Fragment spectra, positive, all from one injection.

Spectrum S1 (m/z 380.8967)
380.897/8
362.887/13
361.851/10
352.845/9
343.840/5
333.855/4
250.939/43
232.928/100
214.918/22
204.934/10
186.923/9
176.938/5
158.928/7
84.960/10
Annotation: Reads as inorganic or metal-containing ion. Eluted at 0.3 min.

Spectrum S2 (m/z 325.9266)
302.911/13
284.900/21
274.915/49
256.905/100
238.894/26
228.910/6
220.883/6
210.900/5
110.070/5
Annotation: Reads as inorganic or metal-containing ion. Eluted at 0.4 min.

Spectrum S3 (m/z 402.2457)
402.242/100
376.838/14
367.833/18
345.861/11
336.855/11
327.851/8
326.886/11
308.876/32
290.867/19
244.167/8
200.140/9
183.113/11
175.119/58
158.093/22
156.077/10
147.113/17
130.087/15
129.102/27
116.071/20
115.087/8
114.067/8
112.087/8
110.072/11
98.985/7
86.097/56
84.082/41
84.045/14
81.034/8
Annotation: Fragments with one fitting formula: 158.093 C6H12N3O2+, 156.077 C6H10N3O2+, 147.113 C6H15N2O2+, 130.087 C6H12NO2+, 129.102 C6H13N2O+, 116.071 C5H10NO2+, 115.087 C5H11N2O+, 112.087 C5H10N3+, 110.072 C5H8N3+, 86.097 C5H12N+, 84.082 C5H10N+, 84.045 C4H6NO+, 81.034 C5H5O+. Possible markers: 110.072 (histidine immonium), 86.097 (leucine or isoleucine immonium), 84.082 (lysine or pipecolate immonium). Eluted at 0.4 min.

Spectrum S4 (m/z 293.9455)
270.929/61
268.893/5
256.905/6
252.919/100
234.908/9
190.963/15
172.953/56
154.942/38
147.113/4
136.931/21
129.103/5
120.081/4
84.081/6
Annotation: Reads as inorganic or metal-containing ion. Eluted at 0.4 min.

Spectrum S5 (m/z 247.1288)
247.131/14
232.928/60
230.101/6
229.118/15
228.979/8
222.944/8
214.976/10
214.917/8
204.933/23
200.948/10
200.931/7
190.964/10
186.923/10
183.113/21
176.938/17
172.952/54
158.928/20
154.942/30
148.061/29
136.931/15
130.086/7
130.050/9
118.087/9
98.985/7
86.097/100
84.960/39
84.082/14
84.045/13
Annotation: Tentative composition C10H19N2O5+. Some main peaks are unassigned, so the spectrum may be mixed. Eluted at 0.4 min.

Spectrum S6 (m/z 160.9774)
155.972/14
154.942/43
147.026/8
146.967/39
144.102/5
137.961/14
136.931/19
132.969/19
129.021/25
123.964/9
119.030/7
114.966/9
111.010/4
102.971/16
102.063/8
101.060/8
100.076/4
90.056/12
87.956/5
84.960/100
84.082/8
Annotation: Reads as inorganic or metal-containing ion. Eluted at 0.4 min.

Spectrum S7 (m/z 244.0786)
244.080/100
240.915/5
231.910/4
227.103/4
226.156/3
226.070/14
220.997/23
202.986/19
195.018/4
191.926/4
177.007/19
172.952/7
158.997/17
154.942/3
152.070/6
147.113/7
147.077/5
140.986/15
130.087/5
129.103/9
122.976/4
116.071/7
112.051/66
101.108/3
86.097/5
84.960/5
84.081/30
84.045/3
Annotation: Ion formula C8H15NNaO6+; adduct and structure open. A better scan would help confirm this. Eluted at 0.5 min.

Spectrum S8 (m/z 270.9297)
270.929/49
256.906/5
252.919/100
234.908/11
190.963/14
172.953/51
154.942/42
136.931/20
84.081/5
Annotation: Reads as inorganic or metal-containing ion. Eluted at 0.5 min.

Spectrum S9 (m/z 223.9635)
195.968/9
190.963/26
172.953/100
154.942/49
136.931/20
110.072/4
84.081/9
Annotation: Reads as inorganic or metal-containing ion. Eluted at 0.5 min.

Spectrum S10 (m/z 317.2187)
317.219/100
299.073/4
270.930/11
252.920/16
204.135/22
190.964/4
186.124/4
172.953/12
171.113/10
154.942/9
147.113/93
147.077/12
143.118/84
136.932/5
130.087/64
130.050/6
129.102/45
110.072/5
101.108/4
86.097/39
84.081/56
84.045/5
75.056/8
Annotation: [M+H]+ of C14H28N4O4; a weak lead is isoleucylglycyllysine, CCC(C)C(N)C(=O)NCC(=O)NC(CCCCN)C(=O)O or something close to it. Class: Polypeptides. Eluted at 0.5 min.
Fragment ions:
  m/z 75.056 C2H7N2O+
  m/z 84.045 C4H6NO+
  m/z 84.081 C5H10N+
  m/z 86.097 C5H12N+
  m/z 101.108 C5H13N2+
  m/z 110.072 C5H8N3+
  m/z 129.102 C6H13N2O+
  m/z 130.050 C5H8NO3+
  m/z 130.087 C6H12NO2+
  m/z 143.118 C7H15N2O+
  m/z 147.077 C5H11N2O3+
  m/z 147.113 C6H15N2O2+
  m/z 171.113 C8H15N2O2+
  m/z 186.124 C8H16N3O2+
  m/z 204.135 C8H18N3O3+
  m/z 317.219 C14H29N4O4+ (precursor)
Ranked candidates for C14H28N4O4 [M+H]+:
  leucylglycyllysine, CC(C)CC(N)C(=O)NCC(=O)NC(CCCCN)C(=O)O: 0.09
  isoleucylglycyllysine, CCC(C)C(N)C(=O)NCC(=O)NC(CCCCN)C(=O)O: 0.07
  glycylisoleucyllysine, CCC(C)C(NC(=O)CN)C(=O)NC(CCCCN)C(=O)O: 0.04
  something else: 0.80

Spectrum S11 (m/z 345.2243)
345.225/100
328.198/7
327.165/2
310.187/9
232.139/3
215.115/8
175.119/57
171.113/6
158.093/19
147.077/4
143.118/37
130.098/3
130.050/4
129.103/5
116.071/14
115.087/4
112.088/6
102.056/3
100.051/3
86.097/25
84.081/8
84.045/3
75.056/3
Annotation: [M+H]+ of C14H28N6O4; a weak lead is Gly-Ile-Arg, CCC(C)C(NC(=O)CN)C(=O)NC(CCCN=C(N)N)C(=O)O or something close to it. Eluted at 0.6 min.
Fragment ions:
  m/z 75.056 C2H7N2O+
  m/z 84.045 C4H6NO+
  m/z 84.081 C5H10N+
  m/z 86.097 C5H12N+
  m/z 100.051 C3H6N3O+
  m/z 102.056 C4H8NO2+
  m/z 112.088 C5H10N3+
  m/z 115.087 C5H11N2O+
  m/z 116.071 C5H10NO2+
  m/z 129.103 C6H13N2O+
  m/z 130.050 C5H8NO3+
  m/z 130.098 C5H12N3O+
  m/z 143.118 C7H15N2O+
  m/z 147.077 C5H11N2O3+
  m/z 158.093 C6H12N3O2+
  m/z 171.113 C8H15N2O2+
  m/z 175.119 C6H15N4O2+
  m/z 215.115 C8H15N4O3+
  m/z 310.187 C14H24N5O3+ loss of H2O + NH3
  m/z 328.198 C14H26N5O4+ loss of NH3
  m/z 345.225 C14H29N6O4+ (precursor)

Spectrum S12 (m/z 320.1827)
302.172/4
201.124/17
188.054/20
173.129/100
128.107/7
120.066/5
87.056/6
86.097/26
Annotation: Likely formula C13H25N3O6 ([M+H]+, ion C13H26N3O6+). Class: Polypeptides. Eluted at 1.0 min.
Fragment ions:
  m/z 86.097 C5H12N+
  m/z 87.056 C3H7N2O+
  m/z 120.066 C4H10NO3+
  m/z 128.107 C7H14NO+
  m/z 173.129 C8H17N2O2+
  m/z 201.124 C9H17N2O3+
  m/z 302.172 C13H24N3O5+ loss of H2O
Ranked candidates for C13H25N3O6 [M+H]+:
  Ser-Ile-Thr, CCC(C)C(NC(=O)C(N)CO)C(=O)NC(C(=O)O)C(C)O: 0.30
  Ser-Leu-Thr, CC(C)CC(NC(=O)C(N)CO)C(=O)NC(C(=O)O)C(C)O: 0.07
  something else: 0.63

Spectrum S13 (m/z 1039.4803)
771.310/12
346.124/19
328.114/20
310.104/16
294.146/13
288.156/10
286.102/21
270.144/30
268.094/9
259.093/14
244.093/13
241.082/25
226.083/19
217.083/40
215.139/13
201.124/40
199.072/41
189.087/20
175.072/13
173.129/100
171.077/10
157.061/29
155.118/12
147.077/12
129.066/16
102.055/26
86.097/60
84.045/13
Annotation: Fragments with one fitting formula: 171.077 C7H11N2O3+, 157.061 C6H9N2O3+, 155.118 C8H15N2O+, 147.077 C5H11N2O3+, 129.066 C5H9N2O2+, 102.055 C4H8NO2+, 86.097 C5H12N+, 84.045 C4H6NO+. Possible markers: 86.097 (leucine or isoleucine immonium). Eluted at 3.6 min.

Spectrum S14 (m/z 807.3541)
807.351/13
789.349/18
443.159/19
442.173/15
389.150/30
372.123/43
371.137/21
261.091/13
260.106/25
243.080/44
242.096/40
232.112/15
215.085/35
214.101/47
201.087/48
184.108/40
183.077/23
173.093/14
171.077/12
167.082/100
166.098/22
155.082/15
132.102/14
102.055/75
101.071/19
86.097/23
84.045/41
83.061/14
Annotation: Likely formula C32H54N8O14S ([M+H]+, ion C32H55N8O14S+). Eluted at 3.7 min.
Fragment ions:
  m/z 83.061 C4H7N2+
  m/z 84.045 C4H6NO+
  m/z 86.097 C5H12N+
  m/z 101.071 C4H9N2O+
  m/z 102.055 C4H8NO2+
  m/z 132.102 C6H14NO2+
  m/z 155.082 C7H11N2O2+
  m/z 166.098 C8H12N3O+
  m/z 171.077 C7H11N2O3+
  m/z 173.093 C7H13N2O3+
  m/z 184.108 C8H14N3O2+
  m/z 201.087 C8H13N2O4+
  m/z 214.101 C9H16N3OS+
  m/z 242.096 C10H16N3O2S+
  m/z 789.349 C32H53N8O13S+ loss of H2O
  m/z 807.351 C32H55N8O14S+ (precursor)

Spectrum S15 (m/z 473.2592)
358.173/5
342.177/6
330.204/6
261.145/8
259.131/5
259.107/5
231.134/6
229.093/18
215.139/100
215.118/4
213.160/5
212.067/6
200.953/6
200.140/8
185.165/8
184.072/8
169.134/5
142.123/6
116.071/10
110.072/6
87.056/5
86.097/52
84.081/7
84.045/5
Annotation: Fragments with one fitting formula: 142.123 C8H16NO+, 116.071 C5H10NO2+, 110.072 C5H8N3+, 86.097 C5H12N+, 84.081 C5H10N+, 84.045 C4H6NO+. Eluted at 3.8 min.

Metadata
Organism or sample type: Mus musculus
Instrument: Q Exactive
Run details: health: healthy; method: C18 reverse phase, positive ESI, Q Exactive; extract: methanol-water (4:1); material: feces
Project: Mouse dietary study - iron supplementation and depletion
